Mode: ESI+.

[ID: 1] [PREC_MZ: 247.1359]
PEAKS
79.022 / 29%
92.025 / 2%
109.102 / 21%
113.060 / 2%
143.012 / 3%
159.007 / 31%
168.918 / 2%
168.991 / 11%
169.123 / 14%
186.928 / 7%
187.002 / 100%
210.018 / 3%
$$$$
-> By mass alone: 169.123 C10H17O2+, 109.102 C8H13+.

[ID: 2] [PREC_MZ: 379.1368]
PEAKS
92.027 / 5%
216.076 / 7% "C11H13NaO3+•"
217.083 / 9% "C11H14NaO3+"
379.136 / 100% "C17H24NaO8+ (precursor)"
$$$$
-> Likely formula C17H24O8 ([M+Na]+, ion C17H24NaO8+). Another ion of the same compound would help confirm this. Confidence 0.87.

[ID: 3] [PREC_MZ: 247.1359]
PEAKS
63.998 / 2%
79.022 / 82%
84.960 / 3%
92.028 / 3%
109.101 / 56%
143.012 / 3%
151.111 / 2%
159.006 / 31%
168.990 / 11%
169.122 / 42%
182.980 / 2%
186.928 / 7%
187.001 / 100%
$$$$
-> By mass alone: 169.122 C10H17O2+, 109.101 C8H13+.

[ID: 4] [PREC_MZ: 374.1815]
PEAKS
85.029 / 14% "C4H5O2+"
92.029 / 11%
135.081 / 11% "C9H11O+"
154.062 / 27% "C8H10O3+•"
163.076 / 36% "C10H11O2+"
195.102 / 100% "C11H15O3+"
225.887 / 12%
313.885 / 11%
$$$$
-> Likely formula C17H24O8 ([M+NH4]+, ion C17H28NO8+). This scan alone may not settle the call. Confidence 0.91.

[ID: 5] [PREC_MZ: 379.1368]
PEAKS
185.043 / 3% "C6H10NaO5+"
216.076 / 10% "C11H13NaO3+•"
217.084 / 10% "C11H14NaO3+"
301.163 / 3%
379.137 / 100% "C17H24NaO8+ (precursor)"
$$$$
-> Likely formula C17H24O8 ([M+Na]+, ion C17H24NaO8+). Another ion of the same compound would help confirm this. Confidence 0.87.

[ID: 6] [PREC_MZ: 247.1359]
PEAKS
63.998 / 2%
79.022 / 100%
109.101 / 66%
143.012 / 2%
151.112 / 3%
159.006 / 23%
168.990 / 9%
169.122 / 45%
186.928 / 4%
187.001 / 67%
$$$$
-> By mass alone: 169.122 C10H17O2+, 109.101 C8H13+.

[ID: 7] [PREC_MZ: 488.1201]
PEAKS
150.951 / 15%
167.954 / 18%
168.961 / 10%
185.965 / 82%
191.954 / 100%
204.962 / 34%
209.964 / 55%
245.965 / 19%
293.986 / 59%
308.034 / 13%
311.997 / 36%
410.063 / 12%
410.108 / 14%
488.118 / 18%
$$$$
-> Candidate ion formulas, none certain: C24H26NO6S2+, score 0.09.

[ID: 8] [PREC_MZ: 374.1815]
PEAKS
85.029 / 10% "C4H5O2+"
97.029 / 4%
107.049 / 7% "C7H7O+"
135.080 / 8% "C9H11O+"
154.063 / 26% "C8H10O3+•"
163.076 / 37% "C10H11O2+"
180.079 / 6%
195.102 / 100% "C11H15O3+"
$$$$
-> Likely formula C17H24O8 ([M+NH4]+, ion C17H28NO8+). This scan alone may not settle the call. Confidence 0.88.
